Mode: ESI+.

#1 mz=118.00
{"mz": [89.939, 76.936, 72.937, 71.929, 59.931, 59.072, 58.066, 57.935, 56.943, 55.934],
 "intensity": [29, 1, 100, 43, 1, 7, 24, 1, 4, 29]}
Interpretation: Likely inorganic or metal-containing ion. (p = 0.80). Eluted at 20.0 min.

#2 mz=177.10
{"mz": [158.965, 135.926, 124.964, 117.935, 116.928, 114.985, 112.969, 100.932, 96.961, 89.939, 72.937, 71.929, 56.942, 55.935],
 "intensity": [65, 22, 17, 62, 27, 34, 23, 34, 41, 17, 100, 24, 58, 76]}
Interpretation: Likely inorganic or metal-containing ion. (p = 0.80). Eluted at 20.0 min.

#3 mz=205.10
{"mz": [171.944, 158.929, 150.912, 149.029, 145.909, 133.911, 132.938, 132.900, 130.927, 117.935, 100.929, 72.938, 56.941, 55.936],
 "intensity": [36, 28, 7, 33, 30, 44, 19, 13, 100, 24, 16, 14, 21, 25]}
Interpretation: Likely inorganic or metal-containing ion. This scan alone may not settle the call. (p = 0.78). Eluted at 20.0 min.

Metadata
Species: Mus musculus
Instrument: ABI Sciex 5600 TripleTOF
Sample: genotype: Ahr knockout (Ahr-/-); material: serum; treatment: none (chow diet); chromatography: Reversed phase; ACQUITY UPLC BEH C18 (100 x 2.1mm,1.7um)
Title: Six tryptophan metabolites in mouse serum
